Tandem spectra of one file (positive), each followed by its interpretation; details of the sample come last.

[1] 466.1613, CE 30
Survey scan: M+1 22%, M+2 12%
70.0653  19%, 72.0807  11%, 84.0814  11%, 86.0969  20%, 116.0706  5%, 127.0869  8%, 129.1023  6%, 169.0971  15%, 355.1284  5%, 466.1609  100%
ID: Candidate ion formulas, none certain: C24H24N3O7+ 0.74. Top candidate: [M+H]+ of C24H23N3O7. If C24H24N3O7+: main product ions: 355.1284 C19H19N2O5+, 169.0971 C8H13N2O2+, 129.1023 C6H13N2O+, 127.0869 C6H11N2O+, 116.0706 C5H10NO2+, 86.0969 C5H12N+, 84.0814 C5H10N+, 72.0807 C4H10N+, 70.0653 C4H8N+. Eluted at 5.2 min.

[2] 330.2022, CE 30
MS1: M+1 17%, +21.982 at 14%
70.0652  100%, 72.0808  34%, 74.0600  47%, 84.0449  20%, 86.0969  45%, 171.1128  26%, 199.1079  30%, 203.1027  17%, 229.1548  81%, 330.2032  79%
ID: Ion C15H28N3O5+, likely [M+H]+ of C15H27N3O5; structure open. Estimated probability 0.95. Eluted at 5.2 min.
Candidates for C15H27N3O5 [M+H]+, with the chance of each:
18% Thr-Ile-Pro, CCC(C)C(NC(=O)C(N)C(C)O)C(=O)N1CCCC1C(=O)O
4% Thr-Pro-Ile, CCC(C)C(NC(=O)C1CCCN1C(=O)C(N)C(C)O)C(=O)O
78% not listed
Fragment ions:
70.0652: C4H8N+
72.0808: C4H10N+
74.0600: C3H8NO+
84.0449: C4H6NO+
86.0969: C5H12N+
171.1128: C8H15N2O2+
199.1079: C9H15N2O3+
203.1027: C8H15N2O4+
229.1548: C11H21N2O3+
330.2032: C15H28N3O5+ (precursor)

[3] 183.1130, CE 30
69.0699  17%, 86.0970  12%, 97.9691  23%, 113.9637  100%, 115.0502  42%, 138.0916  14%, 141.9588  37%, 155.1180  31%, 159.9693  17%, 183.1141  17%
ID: Ion formula C9H15N2O2+; adduct and structure open. Possibly formed in the source. Much of the strong signal is not assigned to this ion. The spectrum may be mixed. Eluted at 5.2 min.

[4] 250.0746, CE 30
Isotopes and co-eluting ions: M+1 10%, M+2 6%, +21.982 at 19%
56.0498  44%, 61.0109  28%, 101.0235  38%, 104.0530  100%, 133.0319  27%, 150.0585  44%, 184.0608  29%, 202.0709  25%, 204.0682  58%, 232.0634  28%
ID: Likely N-succinyl methionine, CSCCC(NC(=O)CCC(=O)O)C(=O)O (C9H15NO5S, [M+H]+). Likely class: Carboxylic acids and derivatives. Estimated probability 0.74. Eluted at 5.2 min.
Candidates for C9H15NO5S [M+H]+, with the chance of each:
74% N-succinyl methionine, CSCCC(NC(=O)CCC(=O)O)C(=O)O
26% not listed
Fragment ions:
56.0498: C3H6N+
61.0109: C2H5S+
101.0235: C4H5O3+
104.0530: C4H10NS+
133.0319: C5H9O2S+
150.0585: C5H12NO2S+
184.0608: C8H10NO4+
202.0709: C8H12NO5+
204.0682: C8H14NO3S+
232.0634: C9H14NO4S+

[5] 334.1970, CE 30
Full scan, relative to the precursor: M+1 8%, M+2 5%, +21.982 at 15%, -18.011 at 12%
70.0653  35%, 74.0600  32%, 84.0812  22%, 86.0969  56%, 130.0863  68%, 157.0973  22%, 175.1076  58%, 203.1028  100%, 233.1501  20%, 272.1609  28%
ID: [M+H]+ of C14H27N3O6; a weak lead is Thr-Thr-Leu, CC(C)CC(NC(=O)C(NC(=O)C(N)C(C)O)C(C)O)C(=O)O or something close to it. Estimated probability 0.51. Eluted at 5.2 min.
Candidates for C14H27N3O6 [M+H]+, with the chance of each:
15% Thr-Thr-Leu, CC(C)CC(NC(=O)C(NC(=O)C(N)C(C)O)C(C)O)C(=O)O
11% Thr-Thr-Ile, CCC(C)C(NC(=O)C(NC(=O)C(N)C(C)O)C(C)O)C(=O)O
74% not listed
Fragment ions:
70.0653: C4H8N+
74.0600: C3H8NO+
84.0812: C5H10N+
86.0969: C5H12N+
130.0863: C6H12NO2+
157.0973: C7H13N2O2+
175.1076: C7H15N2O3+
203.1028: C8H15N2O4+
233.1501: C10H21N2O4+
272.1609: C12H22N3O4+

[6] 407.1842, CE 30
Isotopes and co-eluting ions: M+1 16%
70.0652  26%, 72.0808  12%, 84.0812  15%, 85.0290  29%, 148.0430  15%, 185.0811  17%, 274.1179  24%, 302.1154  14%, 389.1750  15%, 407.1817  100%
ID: Losses from the precursor: H2O to 389.1750. Low-mass fragments fit 85.0290 C4H5O2+, 84.0812 C5H10N+, 72.0808 C4H10N+, 70.0652 C4H8N+. Eluted at 5.2 min.

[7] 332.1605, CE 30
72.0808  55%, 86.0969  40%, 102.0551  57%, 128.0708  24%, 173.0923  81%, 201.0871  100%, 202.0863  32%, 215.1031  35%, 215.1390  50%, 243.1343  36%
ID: Candidate ion formulas, none certain: C17H22N3O4+ 0.91. Top candidate: [M+H]+ of C17H21N3O4. If C17H22N3O4+: peaks explained: 243.1343 C11H19N2O4+, 215.1031 C9H15N2O4+, 202.0863 C12H12NO2+, 201.0871 C8H13N2O4+, 173.0923 C7H13N2O3+, 128.0708 C6H10NO2+, 102.0551 C4H8NO2+, 86.0969 C5H12N+, 72.0808 C4H10N+. The spectrum may be mixed. Eluted at 5.2 min.

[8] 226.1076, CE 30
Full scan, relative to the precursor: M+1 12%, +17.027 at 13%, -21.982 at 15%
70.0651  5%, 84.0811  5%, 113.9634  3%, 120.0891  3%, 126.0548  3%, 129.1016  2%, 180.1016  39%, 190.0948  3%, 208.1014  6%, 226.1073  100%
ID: Ion C11H16NO4+, likely [M+H]+ of C11H15NO4; structure open. Estimated probability 0.88. Eluted at 5.2 min.
Fragment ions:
70.0651: C4H8N+
84.0811: C5H10N+
126.0548: C6H8NO2+
180.1016: C10H14NO2+
226.1073: C11H16NO4+ (precursor)

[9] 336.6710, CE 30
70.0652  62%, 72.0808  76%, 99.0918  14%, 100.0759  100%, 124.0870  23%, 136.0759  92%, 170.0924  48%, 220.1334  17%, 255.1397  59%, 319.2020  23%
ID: Low-mass fragments fit 136.0759 C8H10NO+, 124.0870 C6H10N3+, 100.0759 C5H10NO+, 99.0918 C5H11N2+, 72.0808 C4H10N+, 70.0652 C4H8N+. The spectrum may be mixed. Eluted at 5.2 min.

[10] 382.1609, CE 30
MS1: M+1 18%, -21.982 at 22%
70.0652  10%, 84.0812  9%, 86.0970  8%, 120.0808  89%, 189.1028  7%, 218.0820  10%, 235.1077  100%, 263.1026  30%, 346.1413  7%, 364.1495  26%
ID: Likely Asp-Phe-Thr, CC(O)C(NC(=O)C(Cc1ccccc1)NC(=O)C(N)CC(=O)O)C(=O)O or a close isomer (C17H23N3O7, [M+H]+). Likely class: Polypeptides. Estimated probability 0.74. Eluted at 5.2 min.
Candidates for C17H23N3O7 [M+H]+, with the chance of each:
74% Asp-Phe-Thr, CC(O)C(NC(=O)C(Cc1ccccc1)NC(=O)C(N)CC(=O)O)C(=O)O
26% not listed
Fragment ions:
70.0652: C4H8N+
84.0812: C5H10N+
86.0970: C5H12N+
120.0808: C8H10N+
189.1028: C11H13N2O+
218.0820: C12H12NO3+
235.1077: C12H15N2O3+
263.1026: C13H15N2O4+
364.1495: C17H22N3O6+

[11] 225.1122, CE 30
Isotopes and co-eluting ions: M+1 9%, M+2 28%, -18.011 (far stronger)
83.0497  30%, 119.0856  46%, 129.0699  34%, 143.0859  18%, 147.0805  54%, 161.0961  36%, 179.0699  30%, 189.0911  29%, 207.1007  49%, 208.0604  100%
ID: Losses from the precursor: H2O to 207.1007, 2 H2O to 189.0911, C2H6O to 179.0699, CH2O2 + H2O to 161.0961. Low-mass fragments fit 119.0856 C9H11+, 83.0497 C5H7O+. Eluted at 5.2 min.

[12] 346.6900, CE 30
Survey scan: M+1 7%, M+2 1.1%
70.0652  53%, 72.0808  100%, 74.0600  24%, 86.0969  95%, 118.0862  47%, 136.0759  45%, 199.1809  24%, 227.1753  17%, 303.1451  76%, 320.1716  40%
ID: Low-mass fragments fit 136.0759 C8H10NO+, 118.0862 C5H12NO2+, 86.0969 C5H12N+, 74.0600 C3H8NO+, 72.0808 C4H10N+, 70.0652 C4H8N+. Eluted at 5.2 min.

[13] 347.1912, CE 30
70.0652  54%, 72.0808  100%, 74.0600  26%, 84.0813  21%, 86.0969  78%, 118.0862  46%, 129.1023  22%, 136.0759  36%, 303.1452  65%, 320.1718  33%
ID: Low-mass fragments fit 136.0759 C8H10NO+, 129.1023 C6H13N2O+, 118.0862 C5H12NO2+, 86.0969 C5H12N+, 84.0813 C5H10N+, 74.0600 C3H8NO+, 72.0808 C4H10N+, 70.0652 C4H8N+. The spectrum may be mixed. Eluted at 5.2 min.

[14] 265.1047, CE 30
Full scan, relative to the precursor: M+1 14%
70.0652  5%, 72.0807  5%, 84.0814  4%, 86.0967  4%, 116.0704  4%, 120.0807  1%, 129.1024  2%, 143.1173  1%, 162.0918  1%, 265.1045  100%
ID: Candidate ion formulas, none certain: C10H13N6O3+ 0.62. Top candidate: [M+H]+ of C10H12N6O3. If C10H13N6O3+: fragments: 116.0704 C5H10NO2+, 84.0814 C5H10N+, 72.0807 C4H10N+, 70.0652 C4H8N+. Eluted at 5.2 min.

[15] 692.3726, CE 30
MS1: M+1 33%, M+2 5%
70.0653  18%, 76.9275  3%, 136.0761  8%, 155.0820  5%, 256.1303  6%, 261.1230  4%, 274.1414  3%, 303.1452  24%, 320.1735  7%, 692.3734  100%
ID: Ion C31H50N9O9+, likely [M+H]+ of C31H49N9O9; structure open. Estimated probability 0.87. Eluted at 5.2 min.
Candidates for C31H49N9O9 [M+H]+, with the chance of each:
14% CC(C)C(NC(=O)C(NC(=O)CNC(=O)C1CCCN1C(=O)C(CCCNC(=N)N)NC(=O)C(N)Cc1ccc(O)cc1)C(C)O)C(=O)O (in silico)
86% not listed
Fragment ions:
70.0653: C4H8N+
136.0761: C8H10NO+
155.0820: C7H11N2O2+
261.1230: C14H17N2O3+
274.1414: C12H16N7O+
303.1452: C15H19N4O3+
320.1735: C17H24N2O4+•
692.3734: C31H50N9O9+ (precursor)

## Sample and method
MS platform: Thermo Q Exactive Orbitrap
Study design: Mouse intestinal contents were profiled by untargeted metabolomics to see how enterotoxigenic Bacteroides fragilis and its toxin BFT change the gut metabolome.
Run type: pooled QC
Run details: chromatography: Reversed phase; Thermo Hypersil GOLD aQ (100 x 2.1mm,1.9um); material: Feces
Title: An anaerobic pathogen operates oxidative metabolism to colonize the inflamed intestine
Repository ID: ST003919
